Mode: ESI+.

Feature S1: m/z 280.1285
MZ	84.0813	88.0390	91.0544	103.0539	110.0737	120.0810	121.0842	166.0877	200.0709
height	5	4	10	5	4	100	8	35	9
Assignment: Main product ions: 200.0709 C12H10NO2+, 120.0810 C8H10N+, 103.0539 C8H7+, 91.0544 C7H7+. Ion C13H18N3O4+, likely [M+H]+ of C13H17N3O4; structure open. Estimated probability 0.89. Observed at 2.1 min.
Ranked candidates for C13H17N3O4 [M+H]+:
  Gly-Gly-Phe, NCC(=O)NCC(=O)NC(Cc1ccccc1)C(=O)O: 0.07
  asparaginyl-phenylalanine, NC(=O)CC(N)C(=O)NC(Cc1ccccc1)C(=O)O: 0.03
  not listed: 0.90

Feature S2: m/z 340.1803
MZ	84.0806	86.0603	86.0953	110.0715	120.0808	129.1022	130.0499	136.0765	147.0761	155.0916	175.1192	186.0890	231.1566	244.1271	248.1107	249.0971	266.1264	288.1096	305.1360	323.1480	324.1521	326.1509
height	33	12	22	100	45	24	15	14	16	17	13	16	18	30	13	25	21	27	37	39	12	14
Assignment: Low-mass fragments fit 147.0761 C5H11N2O3+, 136.0765 C8H10NO+, 130.0499 C5H8NO3+, 120.0808 C8H10N+, 84.0806 C5H10N+. Observed at 2.2 min.

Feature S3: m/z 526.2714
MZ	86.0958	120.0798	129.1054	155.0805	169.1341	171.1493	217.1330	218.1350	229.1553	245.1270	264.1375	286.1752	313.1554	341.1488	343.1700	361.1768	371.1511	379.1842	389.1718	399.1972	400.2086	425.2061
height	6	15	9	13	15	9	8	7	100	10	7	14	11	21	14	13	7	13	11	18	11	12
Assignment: Low-mass fragments fit 169.1341 C9H17N2O+, 86.0958 C5H12N+. Observed at 3.0 min.

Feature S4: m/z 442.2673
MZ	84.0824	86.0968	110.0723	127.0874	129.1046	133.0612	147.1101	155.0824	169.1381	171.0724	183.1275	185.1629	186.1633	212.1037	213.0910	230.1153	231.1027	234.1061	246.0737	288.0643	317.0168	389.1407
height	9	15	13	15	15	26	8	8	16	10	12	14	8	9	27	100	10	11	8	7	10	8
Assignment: Ion C20H36N5O6+, likely [M+H]+ of C20H35N5O6; structure open. A better scan would help confirm this. Estimated probability 0.92. Observed at 2.1 min.
Ranked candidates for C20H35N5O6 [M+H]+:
  CC(C)CC(N)C(=O)NC(C(=O)N1CCCC1C(=O)NC(CC(N)=O)C(=O)O)C(C)C (in silico): 0.08
  CCC(C)C(N)C(=O)NC(C(=O)N1CCCC1C(=O)NC(CC(N)=O)C(=O)O)C(C)C (in silico): 0.05
  not listed: 0.87

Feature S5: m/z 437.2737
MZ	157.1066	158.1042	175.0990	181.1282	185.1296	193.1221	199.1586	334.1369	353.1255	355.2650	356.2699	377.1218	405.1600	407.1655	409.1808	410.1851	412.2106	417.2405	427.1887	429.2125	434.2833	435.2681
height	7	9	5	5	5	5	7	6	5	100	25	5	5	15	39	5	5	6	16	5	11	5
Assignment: Tentative composition C25H41O4S+. A better scan would help confirm this. Observed at 4.9 min.

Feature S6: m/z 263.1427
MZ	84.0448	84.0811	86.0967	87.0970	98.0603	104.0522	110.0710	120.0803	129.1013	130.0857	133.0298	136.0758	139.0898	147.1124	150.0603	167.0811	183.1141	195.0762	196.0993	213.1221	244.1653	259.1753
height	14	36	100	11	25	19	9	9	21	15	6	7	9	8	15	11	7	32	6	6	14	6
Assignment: [M+H]+ of C11H22N2O3S; a weak lead is H-Ile-Met-OH, CCC(C)C(N)C(=O)NC(CCSC)C(=O)O or something close to it. Estimated probability 0.62. Observed at 2.2 min.
Ranked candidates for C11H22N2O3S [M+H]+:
  Leu-met, CSCCC(NC(=O)C(N)CC(C)C)C(=O)O: 0.17
  H-Ile-Met-OH, CCC(C)C(N)C(=O)NC(CCSC)C(=O)O: 0.06
  not listed: 0.77

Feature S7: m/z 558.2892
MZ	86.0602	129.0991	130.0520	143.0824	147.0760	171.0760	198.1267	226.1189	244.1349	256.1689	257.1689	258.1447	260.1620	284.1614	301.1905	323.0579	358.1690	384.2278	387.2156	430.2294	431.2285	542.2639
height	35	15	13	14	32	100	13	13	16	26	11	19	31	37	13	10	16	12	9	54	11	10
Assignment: Ion C23H40N7O9+, likely [M+H]+ of C23H39N7O9; structure open. Class: Carboxylic acids and derivatives. A better scan would help confirm this. Estimated probability 0.91. Observed at 2.2 min.

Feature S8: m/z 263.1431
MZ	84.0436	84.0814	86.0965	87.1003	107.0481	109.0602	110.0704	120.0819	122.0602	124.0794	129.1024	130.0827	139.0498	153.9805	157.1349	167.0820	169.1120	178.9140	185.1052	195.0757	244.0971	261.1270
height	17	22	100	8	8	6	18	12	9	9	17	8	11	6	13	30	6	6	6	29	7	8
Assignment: [M+H]+ of C11H22N2O3S; a weak lead is H-Ile-Met-OH, CCC(C)C(N)C(=O)NC(CCSC)C(=O)O or something close to it. A better scan would help confirm this. Estimated probability 0.61. Observed at 2.2 min.
Ranked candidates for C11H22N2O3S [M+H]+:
  Leu-met, CSCCC(NC(=O)C(N)CC(C)C)C(=O)O: 0.15
  H-Ile-Met-OH, CCC(C)C(N)C(=O)NC(CCSC)C(=O)O: 0.05
  not listed: 0.80

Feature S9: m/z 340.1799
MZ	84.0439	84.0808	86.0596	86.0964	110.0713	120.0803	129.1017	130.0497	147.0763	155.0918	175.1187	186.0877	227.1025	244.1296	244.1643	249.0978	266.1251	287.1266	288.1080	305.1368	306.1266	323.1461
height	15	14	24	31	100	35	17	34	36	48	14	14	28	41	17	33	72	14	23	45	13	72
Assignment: Low-mass fragments fit 155.0918 C6H11N4O+, 130.0497 C5H8NO3+, 120.0803 C8H10N+, 86.0964 C5H12N+, 86.0596 C4H8NO+. Observed at 2.2 min.

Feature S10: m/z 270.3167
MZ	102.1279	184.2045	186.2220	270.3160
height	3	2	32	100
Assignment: The ion is C18H40N+. A better scan would help confirm this. Estimated probability 0.93. Observed at 5.4 min.

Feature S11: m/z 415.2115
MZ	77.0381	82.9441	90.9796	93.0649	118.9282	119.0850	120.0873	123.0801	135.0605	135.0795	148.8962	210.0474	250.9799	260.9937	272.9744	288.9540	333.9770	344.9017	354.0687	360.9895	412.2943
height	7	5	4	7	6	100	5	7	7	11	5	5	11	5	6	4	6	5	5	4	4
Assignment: Assigned ions: 135.0795 C9H11O+, 123.0801 C8H11O+, 119.0850 C9H11+, 77.0381 C6H5+. Ion C24H31O6+, likely [M+H]+ of C24H30O6; structure open. Estimated probability 0.78. Observed at 5.5 min.

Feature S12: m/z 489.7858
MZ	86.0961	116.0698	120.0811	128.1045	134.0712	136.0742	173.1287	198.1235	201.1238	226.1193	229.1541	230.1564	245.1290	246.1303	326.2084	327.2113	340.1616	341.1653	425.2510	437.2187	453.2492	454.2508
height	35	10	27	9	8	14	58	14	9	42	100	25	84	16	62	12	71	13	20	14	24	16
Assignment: Low-mass fragments fit 120.0811 C8H10N+, 116.0698 C5H10NO2+, 86.0961 C5H12N+. Observed at 2.8 min.

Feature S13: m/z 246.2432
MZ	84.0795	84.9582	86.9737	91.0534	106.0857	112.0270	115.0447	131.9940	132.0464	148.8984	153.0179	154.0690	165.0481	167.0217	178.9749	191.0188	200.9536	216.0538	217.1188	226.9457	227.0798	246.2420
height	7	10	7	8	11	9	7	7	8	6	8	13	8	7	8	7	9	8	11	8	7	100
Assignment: Tentative composition C14H32NO2+. A better scan would help confirm this. Observed at 3.6 min.

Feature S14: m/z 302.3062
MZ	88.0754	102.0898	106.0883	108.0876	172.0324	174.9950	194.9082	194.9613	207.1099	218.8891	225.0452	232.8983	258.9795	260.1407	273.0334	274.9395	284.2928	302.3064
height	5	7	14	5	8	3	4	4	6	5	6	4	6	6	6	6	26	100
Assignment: The ion is C18H40NO2+. Observed at 5.1 min.

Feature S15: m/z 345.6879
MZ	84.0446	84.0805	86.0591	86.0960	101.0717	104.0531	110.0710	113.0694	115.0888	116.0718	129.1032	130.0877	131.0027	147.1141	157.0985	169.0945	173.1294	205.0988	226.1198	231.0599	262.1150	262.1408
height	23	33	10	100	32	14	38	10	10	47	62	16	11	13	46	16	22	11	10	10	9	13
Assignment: Low-mass fragments fit 129.1032 C6H13N2O+, 110.0710 C5H8N3+, 101.0717 C4H9N2O+, 86.0960 C5H12N+, 84.0805 C5H10N+. Observed at 2.2 min.

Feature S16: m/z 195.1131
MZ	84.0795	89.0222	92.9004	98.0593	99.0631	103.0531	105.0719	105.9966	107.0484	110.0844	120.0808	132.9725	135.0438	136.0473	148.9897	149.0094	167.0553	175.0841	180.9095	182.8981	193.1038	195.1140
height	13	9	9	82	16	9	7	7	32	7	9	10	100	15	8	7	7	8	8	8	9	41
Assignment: The ion is C10H15N2O2+. A better scan would help confirm this. Estimated probability 0.95. Observed at 2.1 min.

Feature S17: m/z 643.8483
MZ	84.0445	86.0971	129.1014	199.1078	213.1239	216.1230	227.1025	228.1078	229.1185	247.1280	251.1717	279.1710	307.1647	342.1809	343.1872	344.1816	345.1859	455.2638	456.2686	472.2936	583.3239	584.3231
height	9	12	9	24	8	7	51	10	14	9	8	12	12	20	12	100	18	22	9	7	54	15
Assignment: Low-mass fragments fit 86.0971 C5H12N+, 84.0445 C4H6NO+. Observed at 3.0 min.

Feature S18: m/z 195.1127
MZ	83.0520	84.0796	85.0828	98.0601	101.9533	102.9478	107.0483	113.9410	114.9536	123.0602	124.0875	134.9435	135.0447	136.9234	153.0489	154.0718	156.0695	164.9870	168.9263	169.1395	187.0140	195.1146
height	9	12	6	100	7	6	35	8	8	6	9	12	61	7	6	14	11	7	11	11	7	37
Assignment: Main product ions: 135.0447 C8H7O2+, 107.0483 C7H7O+, 98.0601 C5H8NO+. Tentative composition C10H15N2O2+. Estimated probability 0.87. Observed at 2.1 min.

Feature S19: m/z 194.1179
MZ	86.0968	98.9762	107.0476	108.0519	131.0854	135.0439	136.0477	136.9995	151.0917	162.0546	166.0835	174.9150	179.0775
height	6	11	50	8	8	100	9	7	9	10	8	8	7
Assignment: The ion is C11H16NO2+. A better scan would help confirm this. Estimated probability 0.97. Observed at 5.0 min.

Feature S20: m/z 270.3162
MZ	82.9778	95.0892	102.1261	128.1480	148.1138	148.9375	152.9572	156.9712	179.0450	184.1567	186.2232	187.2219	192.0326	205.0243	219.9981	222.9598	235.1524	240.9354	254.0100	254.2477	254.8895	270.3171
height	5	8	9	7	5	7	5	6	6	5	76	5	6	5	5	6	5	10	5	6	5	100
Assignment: Tentative composition C18H40N+. Observed at 5.2 min.

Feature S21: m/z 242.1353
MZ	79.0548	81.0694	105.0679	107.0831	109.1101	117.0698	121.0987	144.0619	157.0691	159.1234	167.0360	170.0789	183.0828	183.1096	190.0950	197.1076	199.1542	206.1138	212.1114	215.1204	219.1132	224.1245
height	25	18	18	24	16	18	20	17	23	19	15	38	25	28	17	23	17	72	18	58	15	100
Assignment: Precursor loses H2O to 224.1245, 2 H2O to 206.1138. Low-mass fragments fit 159.1234 C6H15N4O+. Observed at 4.8 min.

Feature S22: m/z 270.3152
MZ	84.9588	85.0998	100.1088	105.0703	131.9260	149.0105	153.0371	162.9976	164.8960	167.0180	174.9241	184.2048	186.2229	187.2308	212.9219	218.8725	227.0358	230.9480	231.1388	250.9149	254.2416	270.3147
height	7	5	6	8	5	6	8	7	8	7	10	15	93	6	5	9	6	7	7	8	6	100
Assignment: Tentative composition C18H40N+. Observed at 5.2 min.

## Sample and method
Sample origin: Lactobacillus gasseri
MS platform: maXis
Medium: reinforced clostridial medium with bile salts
Material: bacterial culture
Extract: methanol
Method: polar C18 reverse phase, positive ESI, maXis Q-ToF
Strain: Lactobacillus gasseri EX336960VC03
Time: 72 h anaerobic incubation
Dataset: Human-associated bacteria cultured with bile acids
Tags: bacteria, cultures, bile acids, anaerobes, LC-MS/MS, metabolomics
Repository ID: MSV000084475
